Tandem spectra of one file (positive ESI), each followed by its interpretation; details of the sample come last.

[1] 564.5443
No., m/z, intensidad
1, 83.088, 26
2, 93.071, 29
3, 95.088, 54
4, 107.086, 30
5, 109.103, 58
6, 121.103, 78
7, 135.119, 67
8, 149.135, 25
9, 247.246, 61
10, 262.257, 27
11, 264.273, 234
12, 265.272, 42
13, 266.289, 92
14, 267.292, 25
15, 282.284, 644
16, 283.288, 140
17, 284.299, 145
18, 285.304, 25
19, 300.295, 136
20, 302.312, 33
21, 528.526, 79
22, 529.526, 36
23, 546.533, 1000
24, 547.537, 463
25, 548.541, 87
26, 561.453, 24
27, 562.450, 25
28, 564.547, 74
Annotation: Neutral losses: H2O to 546.533. Low-mass fragments fit 121.103 C9H13+. No confident formula. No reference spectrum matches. Observed at 10.7 min.

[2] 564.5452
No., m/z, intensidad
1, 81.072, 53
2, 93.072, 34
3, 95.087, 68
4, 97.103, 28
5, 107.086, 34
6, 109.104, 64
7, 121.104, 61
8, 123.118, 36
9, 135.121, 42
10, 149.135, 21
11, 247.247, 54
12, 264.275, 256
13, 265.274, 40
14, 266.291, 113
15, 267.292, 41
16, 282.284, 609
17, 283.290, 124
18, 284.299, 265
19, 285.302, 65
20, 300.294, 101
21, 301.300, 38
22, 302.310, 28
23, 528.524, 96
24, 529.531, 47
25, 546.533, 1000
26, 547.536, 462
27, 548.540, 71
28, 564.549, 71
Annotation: Neutral losses: H2O to 546.533. Low-mass fragments fit 95.087 C7H11+. No confident formula. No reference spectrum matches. Observed at 10.7 min.

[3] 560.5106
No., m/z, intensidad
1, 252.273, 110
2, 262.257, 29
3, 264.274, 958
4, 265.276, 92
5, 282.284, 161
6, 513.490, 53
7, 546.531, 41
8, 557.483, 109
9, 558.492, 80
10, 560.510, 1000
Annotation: Best ion formula, uncertain: C36H66NO3+. A better scan would help confirm this. Some main peaks are unassigned, so the spectrum may be mixed. Observed at 10.9 min.

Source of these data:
Organism or sample type: Homo sapiens
MS platform: impact
Method: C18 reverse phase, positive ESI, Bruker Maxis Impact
Extract: methanol-water (1:1)
Clinical group: type 1 diabetes
Material: feces
Project: SEED Grants - - Fecal
